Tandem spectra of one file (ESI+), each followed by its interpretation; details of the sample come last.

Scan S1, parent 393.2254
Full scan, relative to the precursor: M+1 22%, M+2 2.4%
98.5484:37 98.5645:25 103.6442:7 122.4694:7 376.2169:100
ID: Tentative composition C20H34NaO6+. This scan alone may not settle the call. Some main peaks are unassigned, so the spectrum may be mixed. tR 574 s. Collision energy 32.

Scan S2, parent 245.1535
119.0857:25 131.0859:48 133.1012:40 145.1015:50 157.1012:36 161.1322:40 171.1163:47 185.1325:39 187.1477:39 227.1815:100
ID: Composition C16H21O2+; not identified further. The spectrum may be mixed. tR 573 s. Collision energy 32.
Peak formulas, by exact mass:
119.0857 = C9H11+ (C7H10O2 lost)
131.0859 = C10H11+ (C6H10O2 lost)
133.1012 = C10H13+ (C6H8O2 lost)
145.1015 = C11H13+ (C5H8O2 lost)
157.1012 = C12H13+ (C4H8O2 lost)
161.1322 = C12H17+ (C4H4O2 lost)
171.1163 = C13H15+ (C3H6O2 lost)
185.1325 = C14H17+ (C2H4O2 lost)
187.1477 = C14H19+ (C2H2O2 lost)

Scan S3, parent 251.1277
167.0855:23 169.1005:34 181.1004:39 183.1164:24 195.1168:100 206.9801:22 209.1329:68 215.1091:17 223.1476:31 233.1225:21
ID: Composition C14H19O4+; not identified further. This ion alone may not settle the call. The spectrum may be mixed. tR 574 s. Collision energy 32.

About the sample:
Species: Homo sapiens
Instrument: Thermo Q Exactive HF-X Orbitrap
Run details: birth outcome: Not-live birth; material: seminal plasma; clinical group: normal semen quality; seminal quality: NSQ
Title: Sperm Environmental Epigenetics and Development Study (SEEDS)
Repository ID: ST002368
